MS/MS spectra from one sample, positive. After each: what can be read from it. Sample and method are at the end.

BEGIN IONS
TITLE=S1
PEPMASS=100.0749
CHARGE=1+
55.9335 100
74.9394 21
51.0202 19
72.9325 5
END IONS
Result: Composition C5H10NO+; not identified further. This scan alone may not settle the call. Much of the strong signal is not assigned to this ion. It comes off at 45 s.

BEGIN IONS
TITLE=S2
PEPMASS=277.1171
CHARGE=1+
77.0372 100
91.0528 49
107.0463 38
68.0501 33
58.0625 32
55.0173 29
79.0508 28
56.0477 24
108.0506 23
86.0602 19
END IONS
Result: Tentatively cyclo(3-Hydroxy-Pro-Tyr), O=C1NC(Cc2ccc(O)cc2)C(=O)N2CC(O)CC12 or a related isomer (C14H16N2O4, [M+H]+). Likely class: Carboxylic acids and derivatives. It comes off at 48 s.
Possible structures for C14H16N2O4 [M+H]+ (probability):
- cyclo(3-Hydroxy-Pro-Tyr), O=C1NC(Cc2ccc(O)cc2)C(=O)N2CC(O)CC12: 0.60
- other: 0.40
Annotated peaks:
- 55.0173 = C3H3O+
- 56.0477 = C3H6N+
- 68.0501 = C4H6N+
- 77.0372 = C6H5+
- 86.0602 = C4H8NO+
- 91.0528 = C7H7+
- 107.0463 = C2H7N2O3+

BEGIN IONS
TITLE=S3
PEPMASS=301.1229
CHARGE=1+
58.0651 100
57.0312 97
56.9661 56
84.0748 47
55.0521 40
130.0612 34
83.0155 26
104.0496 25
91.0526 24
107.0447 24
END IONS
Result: By mass alone: 104.0496 C7H6N+, 58.0651 C3H8N+. It comes off at 53 s.

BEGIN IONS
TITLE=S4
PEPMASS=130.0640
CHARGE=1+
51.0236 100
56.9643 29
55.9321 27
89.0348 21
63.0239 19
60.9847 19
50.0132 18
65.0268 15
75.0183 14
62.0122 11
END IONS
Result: Ion C9H8N+, likely [M+H]+ of C9H7N; structure open. Much of the strong signal is not assigned to this ion. It comes off at 53 s.

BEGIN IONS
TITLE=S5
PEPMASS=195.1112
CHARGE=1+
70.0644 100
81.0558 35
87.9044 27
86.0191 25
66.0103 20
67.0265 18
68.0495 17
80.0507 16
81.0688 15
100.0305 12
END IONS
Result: Tentatively O=C1C2CCCN2C(=O)C2CCCN12 or a related isomer (C10H14N2O2, [M+H]+). This scan alone may not settle the call. It comes off at 55 s.
Possible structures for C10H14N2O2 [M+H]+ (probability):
- O=C1C2CCCN2C(=O)C2CCCN12: 0.69
- C=CCC1NC(=O)C2CCCN2C1=O: 0.04
- other: 0.27
Annotated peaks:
- 68.0495 = C4H6N+
- 70.0644 = C4H8N+
- 80.0507 = C5H6N+
- 81.0688 = C6H9+

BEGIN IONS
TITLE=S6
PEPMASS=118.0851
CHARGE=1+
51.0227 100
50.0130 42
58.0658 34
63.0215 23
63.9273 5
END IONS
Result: Best ion formula, uncertain: C5H12NO2+. Likely class: Carboxylic acids and derivatives. It comes off at 58 s.
Annotated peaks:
- 51.0227 = C4H3+ loss of CH9NO2
- 58.0658 = C3H8N+ loss of C2H4O2

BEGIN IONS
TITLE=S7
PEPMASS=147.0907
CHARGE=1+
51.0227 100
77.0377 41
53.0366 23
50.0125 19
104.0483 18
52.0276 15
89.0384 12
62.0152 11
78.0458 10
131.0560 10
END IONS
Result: Tentatively Dimethylbenzimidazole, Cc1cc2nc[nH]c2cc1C (C9H10N2, [M+H]+). It comes off at 59 s.
Possible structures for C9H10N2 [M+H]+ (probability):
- Dimethylbenzimidazole, Cc1cc2nc[nH]c2cc1C: 0.51
- 1,3-Dimethylpyrrolo[1,2-a]pyrazine, Cc1cn2cccc2c(C)n1: 0.06
- 3,4-Dimethylpyrrolo[1,2-a]pyrazine, Cc1ncc2cccn2c1C: 0.05
- other: 0.38
Annotated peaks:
- 51.0227 = C4H3+ loss of C5H8N2
- 77.0377 = C6H5+ loss of C3H6N2
- 89.0384 = C7H5+ loss of C2H6N2
- 104.0483 = C7H6N+ loss of C2H5N

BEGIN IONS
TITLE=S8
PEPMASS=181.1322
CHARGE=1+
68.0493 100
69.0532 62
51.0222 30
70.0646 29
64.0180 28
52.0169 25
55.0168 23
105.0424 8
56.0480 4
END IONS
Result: Best ion formula, uncertain: C10H17N2O+. It comes off at 61 s.
Possible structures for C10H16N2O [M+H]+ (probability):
- N-but-2-ynoxy-1-methylpiperidin-4-imine, CC#CCON=C1CCN(C)CC1: 0.11
- C#CCN1CC(C)C(=NO)CC1C: 0.04
- 4-amino-3-ethenylimino-2-methylhepta-4,6-dien-2-ol, C=CC=C(N)C(=NC=C)C(C)(C)O: 0.04
- other: 0.81
Annotated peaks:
- 51.0222 = C4H3+
- 52.0169 = C3H2N+
- 55.0168 = C3H3O+
- 56.0480 = C3H6N+
- 64.0180 = C4H2N+
- 68.0493 = C4H6N+
- 70.0646 = C4H8N+

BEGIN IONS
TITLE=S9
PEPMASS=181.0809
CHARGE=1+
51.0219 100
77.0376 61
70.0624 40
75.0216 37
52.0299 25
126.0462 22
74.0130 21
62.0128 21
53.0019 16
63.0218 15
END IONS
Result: Not annotated. It comes off at 66 s.

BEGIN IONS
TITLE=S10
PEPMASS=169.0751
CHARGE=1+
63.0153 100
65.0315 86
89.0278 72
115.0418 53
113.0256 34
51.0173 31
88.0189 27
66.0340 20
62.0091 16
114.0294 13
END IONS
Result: Composition C11H9N2+; not identified further. This scan alone may not settle the call. Much of the strong signal is not assigned to this ion. It comes off at 66 s.

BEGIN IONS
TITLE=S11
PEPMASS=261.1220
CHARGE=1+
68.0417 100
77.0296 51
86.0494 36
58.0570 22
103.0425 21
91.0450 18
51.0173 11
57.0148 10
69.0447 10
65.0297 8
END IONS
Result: Best ion formula, uncertain: C14H17N2O3+. This scan alone may not settle the call. Much of the strong signal is not assigned to this ion. It comes off at 67 s.

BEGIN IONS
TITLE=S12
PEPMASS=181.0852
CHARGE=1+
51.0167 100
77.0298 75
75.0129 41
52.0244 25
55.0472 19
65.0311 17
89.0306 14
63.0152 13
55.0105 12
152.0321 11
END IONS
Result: Best ion formula, uncertain: C10H13O3+. Much of the strong signal is not assigned to this ion. It comes off at 67 s.

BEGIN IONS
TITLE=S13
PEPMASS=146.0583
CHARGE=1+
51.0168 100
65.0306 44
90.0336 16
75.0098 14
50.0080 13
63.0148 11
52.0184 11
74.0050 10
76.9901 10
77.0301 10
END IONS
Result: Composition C9H8NO+; not identified further. Much of the strong signal is not assigned to this ion. It comes off at 68 s.

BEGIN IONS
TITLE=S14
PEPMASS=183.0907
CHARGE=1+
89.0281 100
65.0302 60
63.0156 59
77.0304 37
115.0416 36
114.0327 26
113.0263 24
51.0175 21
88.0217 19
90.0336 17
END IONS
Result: Best ion formula, uncertain: C12H11N2+. This scan alone may not settle the call. Much of the strong signal is not assigned to this ion. It comes off at 70 s.

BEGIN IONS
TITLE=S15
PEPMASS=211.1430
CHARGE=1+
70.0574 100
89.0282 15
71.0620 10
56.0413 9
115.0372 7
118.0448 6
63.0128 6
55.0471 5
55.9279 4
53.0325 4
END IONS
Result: Best ion formula, uncertain: C11H19N2O2+. This scan alone may not settle the call. Much of the strong signal is not assigned to this ion. It comes off at 71 s.

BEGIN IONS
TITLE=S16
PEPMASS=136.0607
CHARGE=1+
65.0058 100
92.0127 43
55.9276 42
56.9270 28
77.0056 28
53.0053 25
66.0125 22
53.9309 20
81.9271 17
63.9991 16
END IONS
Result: Best ion formula, uncertain: C5H6N5+. This scan alone may not settle the call. Much of the strong signal is not assigned to this ion. It comes off at 72 s.

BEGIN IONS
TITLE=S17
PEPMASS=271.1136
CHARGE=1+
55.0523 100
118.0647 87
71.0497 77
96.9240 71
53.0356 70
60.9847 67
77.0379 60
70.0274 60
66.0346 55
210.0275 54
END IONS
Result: By mass alone: 70.0274 C3H4NO+, 66.0346 C4H4N+. It comes off at 74 s.

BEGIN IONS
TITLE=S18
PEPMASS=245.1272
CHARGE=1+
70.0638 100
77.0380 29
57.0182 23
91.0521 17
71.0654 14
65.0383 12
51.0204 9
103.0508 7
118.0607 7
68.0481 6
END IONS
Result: Ion C14H17N2O2+, likely [M+H]+ of C14H16N2O2; structure open. This scan alone may not settle the call. It comes off at 81 s.
Annotated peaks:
- 65.0383 = C5H5+
- 68.0481 = C4H6N+
- 70.0638 = C4H8N+
- 77.0380 = C6H5+
- 103.0508 = C3H7N2O2+

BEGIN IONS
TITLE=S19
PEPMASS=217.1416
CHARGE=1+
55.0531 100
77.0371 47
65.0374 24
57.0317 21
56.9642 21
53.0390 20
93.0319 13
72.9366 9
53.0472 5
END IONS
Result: Best ion formula, uncertain: C11H21O4+. It comes off at 84 s.
Annotated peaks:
- 53.0390 = C4H5+
- 55.0531 = C4H7+
- 57.0317 = C3H5O+
- 65.0374 = C5H5+
- 77.0371 = C6H5+
- 93.0319 = C6H5O+

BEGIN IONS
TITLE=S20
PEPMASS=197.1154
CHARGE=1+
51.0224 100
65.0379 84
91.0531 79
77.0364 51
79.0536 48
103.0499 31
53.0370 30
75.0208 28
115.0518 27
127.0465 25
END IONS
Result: Ion C11H17O3+, likely [M+H]+ of C11H16O3; structure open. This scan alone may not settle the call. It comes off at 87 s.
Annotated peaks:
- 51.0224 = C4H3+
- 53.0370 = C4H5+
- 65.0379 = C5H5+
- 79.0536 = C6H7+
- 91.0531 = C7H7+

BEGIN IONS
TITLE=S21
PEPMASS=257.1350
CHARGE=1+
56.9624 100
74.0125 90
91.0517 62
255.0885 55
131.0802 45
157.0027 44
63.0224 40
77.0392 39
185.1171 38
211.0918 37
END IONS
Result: Losses from the precursor: C2H6O to 211.0918. By mass alone: 77.0392 C6H5+. It comes off at 88 s.

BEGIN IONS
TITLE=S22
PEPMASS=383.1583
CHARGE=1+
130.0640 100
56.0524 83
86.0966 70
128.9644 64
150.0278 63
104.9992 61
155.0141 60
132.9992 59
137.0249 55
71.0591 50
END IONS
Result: By mass alone: 86.0966 C5H12N+, 71.0591 C3H7N2+. It comes off at 89 s.

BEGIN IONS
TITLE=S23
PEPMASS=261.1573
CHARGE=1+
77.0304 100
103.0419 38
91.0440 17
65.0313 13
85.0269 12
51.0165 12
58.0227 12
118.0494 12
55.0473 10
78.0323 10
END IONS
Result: Best ion formula, uncertain: C15H21N2O2+. This scan alone may not settle the call. Much of the strong signal is not assigned to this ion. It comes off at 91 s.

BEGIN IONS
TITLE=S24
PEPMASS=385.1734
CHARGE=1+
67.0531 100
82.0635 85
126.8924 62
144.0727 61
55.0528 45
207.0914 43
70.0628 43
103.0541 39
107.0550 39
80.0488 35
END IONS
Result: Best ion formula, uncertain: C21H25N2O5+. Another ion of the same compound would help confirm this. It comes off at 93 s.

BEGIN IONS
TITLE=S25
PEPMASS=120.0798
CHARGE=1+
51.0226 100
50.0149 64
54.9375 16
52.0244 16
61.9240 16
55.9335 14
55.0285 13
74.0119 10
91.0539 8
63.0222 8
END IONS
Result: Composition C8H10N+; not identified further. This scan alone may not settle the call. It comes off at 94 s.
Annotated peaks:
- 51.0226 = C4H3+ loss of C4H7N
- 63.0222 = C5H3+ loss of C3H7N
- 91.0539 = C7H7+ loss of CH3N

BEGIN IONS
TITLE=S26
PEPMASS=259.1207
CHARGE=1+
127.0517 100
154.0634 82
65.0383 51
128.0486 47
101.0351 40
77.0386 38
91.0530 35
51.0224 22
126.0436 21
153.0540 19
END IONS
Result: By mass alone: 77.0386 C6H5+. It comes off at 94 s.

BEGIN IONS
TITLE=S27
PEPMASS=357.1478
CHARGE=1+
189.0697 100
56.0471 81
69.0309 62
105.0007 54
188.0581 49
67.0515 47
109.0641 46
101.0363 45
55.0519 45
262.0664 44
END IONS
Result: Unassigned. It comes off at 94 s.

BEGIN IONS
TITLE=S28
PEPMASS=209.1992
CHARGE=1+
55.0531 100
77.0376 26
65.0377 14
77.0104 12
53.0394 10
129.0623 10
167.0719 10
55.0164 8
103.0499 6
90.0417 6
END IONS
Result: Composition C13H25N2+; not identified further. This scan alone may not settle the call. It comes off at 95 s.
Possible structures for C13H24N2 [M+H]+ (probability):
- N,N'-dicyclohexylmethanimidamide, C(=NC1CCCCC1)NC1CCCCC1: 0.12
- other: 0.88
Annotated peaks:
- 53.0394 = C4H5+
- 55.0531 = C4H7+
- 65.0377 = C5H5+
- 77.0376 = C6H5+

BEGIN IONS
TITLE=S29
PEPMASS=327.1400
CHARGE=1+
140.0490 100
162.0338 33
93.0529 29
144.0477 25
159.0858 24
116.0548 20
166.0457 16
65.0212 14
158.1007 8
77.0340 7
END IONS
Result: By mass alone: 93.0529 C3H9O3+. It comes off at 98 s.

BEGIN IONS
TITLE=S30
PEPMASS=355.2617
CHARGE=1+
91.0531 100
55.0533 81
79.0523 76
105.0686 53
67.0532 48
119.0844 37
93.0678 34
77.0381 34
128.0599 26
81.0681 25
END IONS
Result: By mass alone: 55.0533 C4H7+. It comes off at 100 s.

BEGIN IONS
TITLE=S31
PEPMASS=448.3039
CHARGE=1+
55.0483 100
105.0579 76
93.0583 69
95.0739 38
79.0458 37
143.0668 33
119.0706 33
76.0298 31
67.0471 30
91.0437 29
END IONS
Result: Composition C26H42NO5+; not identified further. This scan alone may not settle the call. Much of the strong signal is not assigned to this ion. It comes off at 104 s.

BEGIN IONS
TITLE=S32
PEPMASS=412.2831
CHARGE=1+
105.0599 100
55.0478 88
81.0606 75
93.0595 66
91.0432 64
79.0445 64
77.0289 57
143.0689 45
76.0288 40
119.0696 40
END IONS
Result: Best ion formula, uncertain: C26H38NO3+. Another ion of the same compound would help confirm this. Much of the strong signal is not assigned to this ion. It comes off at 104 s.

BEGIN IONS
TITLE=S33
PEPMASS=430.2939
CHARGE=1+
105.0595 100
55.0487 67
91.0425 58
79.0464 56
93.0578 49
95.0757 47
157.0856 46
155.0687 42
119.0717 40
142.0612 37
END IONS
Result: Best ion formula, uncertain: C26H40NO4+. This scan alone may not settle the call. Much of the strong signal is not assigned to this ion. It comes off at 104 s.

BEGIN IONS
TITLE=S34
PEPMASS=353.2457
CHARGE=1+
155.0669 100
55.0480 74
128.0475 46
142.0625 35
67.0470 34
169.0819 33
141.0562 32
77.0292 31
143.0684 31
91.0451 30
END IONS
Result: Best ion formula, uncertain: C24H33O2+. This scan alone may not settle the call. Much of the strong signal is not assigned to this ion. It comes off at 109 s.

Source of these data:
Source: Antarctic bacteria
Instrument: Agilent QTOF
Preparation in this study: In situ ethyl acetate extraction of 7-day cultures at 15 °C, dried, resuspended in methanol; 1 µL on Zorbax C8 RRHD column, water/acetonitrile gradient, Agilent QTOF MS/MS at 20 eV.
Medium: CGA
Project: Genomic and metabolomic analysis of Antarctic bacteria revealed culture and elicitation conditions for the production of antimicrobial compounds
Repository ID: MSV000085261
